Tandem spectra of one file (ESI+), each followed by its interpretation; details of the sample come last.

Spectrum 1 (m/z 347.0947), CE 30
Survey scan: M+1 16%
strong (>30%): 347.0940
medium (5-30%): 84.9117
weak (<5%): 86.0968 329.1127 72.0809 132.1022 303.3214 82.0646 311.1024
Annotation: Low-mass fragments fit 132.1022 C6H14NO2+, 86.0968 C5H12N+, 72.0809 C4H10N+. Commonly read as 86.0968 (leucine or isoleucine immonium), though other structures fit. tR 319 s.

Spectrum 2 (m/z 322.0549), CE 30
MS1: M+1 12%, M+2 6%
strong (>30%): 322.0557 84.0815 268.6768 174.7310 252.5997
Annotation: Ion formula C10H13KN5O5+; adduct and structure open. This ion alone may not settle the call. tR 325 s.

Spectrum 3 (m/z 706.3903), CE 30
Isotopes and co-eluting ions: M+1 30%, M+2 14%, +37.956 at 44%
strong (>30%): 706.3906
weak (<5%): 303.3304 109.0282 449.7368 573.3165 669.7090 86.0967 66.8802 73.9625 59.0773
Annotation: Ion formula probably C32H57KN7O8+. This ion alone may not settle the call. tR 329 s.

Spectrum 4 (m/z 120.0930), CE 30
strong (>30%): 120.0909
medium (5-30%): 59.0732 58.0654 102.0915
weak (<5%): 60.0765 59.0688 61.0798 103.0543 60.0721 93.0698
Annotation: No annotation. tR 335 s.

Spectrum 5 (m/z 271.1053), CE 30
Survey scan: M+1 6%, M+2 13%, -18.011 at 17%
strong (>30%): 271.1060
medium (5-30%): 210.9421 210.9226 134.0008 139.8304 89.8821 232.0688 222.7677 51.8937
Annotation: Ion formula C10H20KN2O4+; adduct and structure open. This ion alone may not settle the call. tR 338 s.

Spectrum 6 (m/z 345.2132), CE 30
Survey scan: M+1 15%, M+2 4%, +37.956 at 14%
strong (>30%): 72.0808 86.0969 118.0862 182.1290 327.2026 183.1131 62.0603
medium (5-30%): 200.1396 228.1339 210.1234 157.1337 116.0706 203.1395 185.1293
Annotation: Mass differences fit H2O to 327.2026. [M+H]+ of C15H28N4O5; a weak lead is Gln-Val-Val, CC(C)C(NC(=O)C(NC(=O)C(N)CCC(N)=O)C(C)C)C(=O)O or something close to it. tR 341 s.
Structure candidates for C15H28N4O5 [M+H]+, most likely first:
- Gln-Val-Val, CC(C)C(NC(=O)C(NC(=O)C(N)CCC(N)=O)C(C)C)C(=O)O: 39%
- other: 61%

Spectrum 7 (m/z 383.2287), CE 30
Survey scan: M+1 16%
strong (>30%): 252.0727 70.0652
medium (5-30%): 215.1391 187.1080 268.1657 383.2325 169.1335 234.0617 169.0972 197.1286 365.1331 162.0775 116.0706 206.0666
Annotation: Low-mass fragments fit 169.1335 C9H17N2O+, 169.0972 C8H13N2O2+, 70.0652 C4H8N+. Commonly read as 70.0652 (proline immonium), though other structures fit. tR 342 s.

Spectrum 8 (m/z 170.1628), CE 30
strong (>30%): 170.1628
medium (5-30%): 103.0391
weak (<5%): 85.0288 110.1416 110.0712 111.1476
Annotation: Mass differences fit C2H4O2 to 110.1416. tR 344 s.

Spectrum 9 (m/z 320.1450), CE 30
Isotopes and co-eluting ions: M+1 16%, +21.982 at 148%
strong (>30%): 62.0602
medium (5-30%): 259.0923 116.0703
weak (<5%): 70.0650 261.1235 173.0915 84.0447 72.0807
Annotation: C12H22N3O7+; most likely C12H21N3O7 as [M+H]+. No structure assigned. tR 345 s.

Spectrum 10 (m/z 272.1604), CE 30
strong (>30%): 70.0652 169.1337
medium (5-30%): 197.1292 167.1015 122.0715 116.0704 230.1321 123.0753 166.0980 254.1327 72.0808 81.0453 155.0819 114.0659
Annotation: [M+H]+ of C12H21N3O4; probably Pro-Val-Gly, CC(C)C(NC(=O)C1CCCN1)C(=O)NCC(=O)O or a near isomer. Class: Carboxylic acids and derivatives. The spectrum may be mixed. tR 347 s.
Structure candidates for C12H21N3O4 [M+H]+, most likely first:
- Pro-Val-Gly, CC(C)C(NC(=O)C1CCCN1)C(=O)NCC(=O)O: 76%
- other: 24%

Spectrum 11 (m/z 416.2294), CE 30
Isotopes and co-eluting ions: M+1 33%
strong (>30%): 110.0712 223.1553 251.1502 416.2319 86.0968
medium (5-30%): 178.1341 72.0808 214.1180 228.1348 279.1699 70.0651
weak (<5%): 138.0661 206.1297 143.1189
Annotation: [M+H]+ of C21H29N5O4; a weak lead is CC(C)CC(NC(=O)C(N)Cc1cnc[nH]1)C(=O)NC(Cc1ccccc1)C(=O)O or something close to it. Class: Polypeptides. tR 352 s.
Structure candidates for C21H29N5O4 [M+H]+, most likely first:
- CC(C)CC(NC(=O)C(N)Cc1cnc[nH]1)C(=O)NC(Cc1ccccc1)C(=O)O: 13%
- CC(C)CC(N)C(=O)NC(Cc1cnc[nH]1)C(=O)NC(Cc1ccccc1)C(=O)O: 9%
- CCC(C)C(NC(=O)C(N)Cc1cnc[nH]1)C(=O)NC(Cc1ccccc1)C(=O)O: 6%
- other: 72%

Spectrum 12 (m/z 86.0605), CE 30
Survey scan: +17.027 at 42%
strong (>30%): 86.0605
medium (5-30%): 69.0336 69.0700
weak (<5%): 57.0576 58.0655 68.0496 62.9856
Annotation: Mass differences fit NH3 to 69.0336. Low-mass fragments fit 69.0336 C4H5O+, 68.0496 C4H6N+, 58.0655 C3H8N+. tR 355 s.

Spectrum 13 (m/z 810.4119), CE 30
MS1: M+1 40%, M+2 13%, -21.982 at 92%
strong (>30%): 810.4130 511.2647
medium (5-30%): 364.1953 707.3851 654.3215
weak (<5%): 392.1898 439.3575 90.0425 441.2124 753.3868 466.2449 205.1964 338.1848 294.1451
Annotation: C37H57N9NaO10+; most likely C37H57N9O10 as [M+Na]+. No structure assigned. This ion alone may not settle the call. tR 358 s.

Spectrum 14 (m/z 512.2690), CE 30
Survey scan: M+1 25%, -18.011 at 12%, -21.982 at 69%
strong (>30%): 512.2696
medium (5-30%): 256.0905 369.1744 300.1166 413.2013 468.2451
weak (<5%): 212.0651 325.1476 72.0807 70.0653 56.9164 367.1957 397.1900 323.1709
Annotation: Low-mass fragments fit 72.0807 C4H10N+, 70.0653 C4H8N+. tR 358 s.

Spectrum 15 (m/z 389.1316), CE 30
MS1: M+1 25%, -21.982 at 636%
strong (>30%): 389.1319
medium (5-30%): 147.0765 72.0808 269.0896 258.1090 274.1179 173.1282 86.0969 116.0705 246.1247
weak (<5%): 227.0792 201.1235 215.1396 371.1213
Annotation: Mass differences fit H2O to 371.1213, C6H10O5 to 227.0792. C17H22N2NaO7+; most likely C17H22N2O7 as [M+Na]+. No structure assigned. This scan alone may not settle the call. tR 359 s.
Structure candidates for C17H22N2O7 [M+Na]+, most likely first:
- O=CC(NC(Cc1c[nH]c2ccccc12)C(=O)O)C(O)C(O)C(O)CO (in silico): 10%
- O=C(O)C(CC1=C2C=CC=CC2N=C1)NCC1(O)OCC(O)C(O)C1O: 8%
- other: 82%

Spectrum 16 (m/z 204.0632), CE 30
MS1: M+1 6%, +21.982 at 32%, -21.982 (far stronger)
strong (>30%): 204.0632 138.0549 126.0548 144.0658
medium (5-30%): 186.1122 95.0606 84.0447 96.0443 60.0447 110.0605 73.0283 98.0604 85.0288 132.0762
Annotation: [M+Na]+ of C9H11NO3, probably Tyrosine, NC(Cc1ccc(O)cc1)C(=O)O. This ion alone may not settle the call. tR 360 s.

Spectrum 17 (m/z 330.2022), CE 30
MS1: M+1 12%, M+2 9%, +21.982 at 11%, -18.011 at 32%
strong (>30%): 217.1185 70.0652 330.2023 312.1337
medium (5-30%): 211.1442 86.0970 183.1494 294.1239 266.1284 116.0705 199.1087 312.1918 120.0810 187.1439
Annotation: [M+H]+ of C15H27N3O5; a weak lead is Ile-Pro-Thr, CCC(C)C(N)C(=O)N1CCCC1C(=O)NC(C(=O)O)C(C)O or something close to it. tR 362 s.
Structure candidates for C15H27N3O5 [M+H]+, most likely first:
- Ile-Pro-Thr, CCC(C)C(N)C(=O)N1CCCC1C(=O)NC(C(=O)O)C(C)O: 58%
- Leu-Pro-Thr, CC(C)CC(N)C(=O)N1CCCC1C(=O)NC(C(=O)O)C(C)O: 12%
- other: 30%

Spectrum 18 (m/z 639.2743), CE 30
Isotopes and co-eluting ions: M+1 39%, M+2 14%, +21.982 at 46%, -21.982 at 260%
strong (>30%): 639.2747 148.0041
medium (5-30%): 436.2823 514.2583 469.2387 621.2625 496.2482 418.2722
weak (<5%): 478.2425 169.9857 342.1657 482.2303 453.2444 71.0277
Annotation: Unassigned. tR 377 s.

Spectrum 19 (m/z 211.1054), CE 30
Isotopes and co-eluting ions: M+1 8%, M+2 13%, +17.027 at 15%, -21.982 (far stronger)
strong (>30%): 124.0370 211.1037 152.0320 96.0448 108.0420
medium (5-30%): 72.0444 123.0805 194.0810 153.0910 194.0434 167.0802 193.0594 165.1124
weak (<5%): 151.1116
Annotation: Mass differences fit C3H9N to 152.0320. Low-mass fragments fit 165.1124 C7H17O4+, 72.0444 C3H6NO+. Ranked ion formulas (unconfirmed): C8H16N2NaO3+ (69% of fragment height). tR 404 s.

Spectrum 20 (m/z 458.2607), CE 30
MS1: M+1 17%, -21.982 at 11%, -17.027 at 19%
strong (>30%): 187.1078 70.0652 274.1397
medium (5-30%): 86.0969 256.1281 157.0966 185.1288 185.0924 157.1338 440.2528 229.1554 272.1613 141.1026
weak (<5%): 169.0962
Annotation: [M+H]+ of C20H35N5O7; a weak lead is CC(C)CC(NC(=O)C(C)NC(=O)C1CCCN1C(=O)C(N)CO)C(=O)NC(C)C(=O)O or something close to it. tR 409 s.

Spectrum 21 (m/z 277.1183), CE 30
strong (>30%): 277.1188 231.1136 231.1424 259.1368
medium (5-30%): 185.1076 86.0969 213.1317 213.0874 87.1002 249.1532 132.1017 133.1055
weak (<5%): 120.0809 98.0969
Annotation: Mass differences fit CH2O2 to 231.1136. Ion formula probably C14H17N2O4+. The spectrum may be mixed. tR 414 s.

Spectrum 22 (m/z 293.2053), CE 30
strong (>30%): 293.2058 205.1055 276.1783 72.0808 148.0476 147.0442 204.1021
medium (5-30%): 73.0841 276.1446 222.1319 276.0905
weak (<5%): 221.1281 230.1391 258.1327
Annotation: Mass differences fit NH3 to 276.1783. Ion formula C16H26N3O2+; adduct and structure open. The selected precursor is its M+1 isotope peak. tR 418 s.

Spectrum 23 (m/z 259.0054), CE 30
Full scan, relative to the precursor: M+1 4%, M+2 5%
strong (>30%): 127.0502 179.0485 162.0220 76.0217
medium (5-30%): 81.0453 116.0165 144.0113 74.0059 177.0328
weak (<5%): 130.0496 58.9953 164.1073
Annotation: Mass differences fit SO3 to 179.0485. Ranked ion formulas (unconfirmed): C5H11N2O6S2+ (84% of fragment height). tR 429 s.

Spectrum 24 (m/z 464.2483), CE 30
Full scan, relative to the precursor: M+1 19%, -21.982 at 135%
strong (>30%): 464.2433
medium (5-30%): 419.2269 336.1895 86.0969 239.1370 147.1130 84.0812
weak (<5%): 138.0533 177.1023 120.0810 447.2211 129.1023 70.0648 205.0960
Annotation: Mass differences fit NH3 to 447.2211, CH3NO to 419.2269. Low-mass fragments fit 147.1130 C6H15N2O2+, 86.0969 C5H12N+, 84.0812 C5H10N+. Commonly read as 86.0969 (leucine or isoleucine immonium), 84.0812 (lysine or pipecolate immonium), though other structures fit. Ranked ion formulas (unconfirmed): C20H35N5NaO6+ (91% of fragment height). tR 429 s.

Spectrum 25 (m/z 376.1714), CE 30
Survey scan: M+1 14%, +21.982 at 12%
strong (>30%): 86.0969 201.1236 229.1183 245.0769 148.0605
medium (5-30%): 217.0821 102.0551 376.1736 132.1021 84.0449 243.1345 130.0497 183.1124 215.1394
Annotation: [M+H]+ of C15H25N3O8; a weak lead is Ile-Asp-Glu, CCC(C)C(N)C(=O)NC(CC(=O)O)C(=O)NC(CCC(=O)O)C(=O)O or something close to it. Class: Polypeptides. tR 442 s.
Structure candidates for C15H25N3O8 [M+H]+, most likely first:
- Ile-Asp-Glu, CCC(C)C(N)C(=O)NC(CC(=O)O)C(=O)NC(CCC(=O)O)C(=O)O: 38%
- Leu-Asp-Glu, CC(C)CC(N)C(=O)NC(CC(=O)O)C(=O)NC(CCC(=O)O)C(=O)O: 5%
- other: 57%

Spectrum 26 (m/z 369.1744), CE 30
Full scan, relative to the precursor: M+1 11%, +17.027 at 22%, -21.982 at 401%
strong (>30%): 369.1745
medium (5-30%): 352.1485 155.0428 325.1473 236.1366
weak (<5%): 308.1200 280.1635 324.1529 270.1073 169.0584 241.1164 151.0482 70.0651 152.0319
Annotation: Mass differences fit NH3 to 352.1485, CH3NO to 324.1529. Ion formula probably C14H26N4NaO6+. tR 442 s.

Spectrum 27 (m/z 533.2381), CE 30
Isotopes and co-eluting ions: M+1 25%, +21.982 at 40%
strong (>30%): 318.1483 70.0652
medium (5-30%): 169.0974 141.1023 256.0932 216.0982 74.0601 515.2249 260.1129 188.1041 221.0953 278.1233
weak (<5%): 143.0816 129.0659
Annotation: C21H37N6O8S+; most likely C21H36N6O8S as [M+H]+. No structure assigned. tR 450 s.
Structure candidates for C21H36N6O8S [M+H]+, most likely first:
- CSCCC(NC(=O)C(C)NC(=O)C1CCCN1C(=O)C(NC(=O)C(N)CC(N)=O)C(C)O)C(=O)O (in silico): 11%
- other: 89%

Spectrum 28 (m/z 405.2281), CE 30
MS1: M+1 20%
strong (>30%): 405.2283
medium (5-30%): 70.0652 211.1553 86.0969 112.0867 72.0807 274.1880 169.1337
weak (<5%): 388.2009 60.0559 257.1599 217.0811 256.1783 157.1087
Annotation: Mass differences fit NH3 to 388.2009. Low-mass fragments fit 112.0867 C5H10N3+, 86.0969 C5H12N+, 70.0652 C4H8N+. Commonly read as 86.0969 (leucine or isoleucine immonium), 70.0652 (proline immonium), though other structures fit. Ranked ion formulas (unconfirmed): C16H33N6O4S+ (78% of fragment height). tR 451 s.

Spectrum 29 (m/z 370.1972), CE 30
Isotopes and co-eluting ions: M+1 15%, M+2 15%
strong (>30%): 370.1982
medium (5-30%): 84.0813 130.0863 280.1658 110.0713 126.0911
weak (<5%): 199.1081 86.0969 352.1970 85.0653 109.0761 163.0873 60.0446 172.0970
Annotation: Ion formula probably C17H28N3O6+. tR 462 s.

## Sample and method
MS platform: Thermo Q Exactive HF hybrid Orbitrap
Study design: Mice of the genetically resistant CBA/J strain were switched for two days to a free L-amino acid diet, a casein diet or vivarium chow, without infection. Small intestinal content metabolomics asks how dietary amino acids change the gut metabolome that supports Salmonella Typhimurium colonization.
Run type: pooled QC
Sample metadata: chromatography: HILIC; XBridge BEH Amide (100 x 2.1mm,2.5um); material: Feces
Study: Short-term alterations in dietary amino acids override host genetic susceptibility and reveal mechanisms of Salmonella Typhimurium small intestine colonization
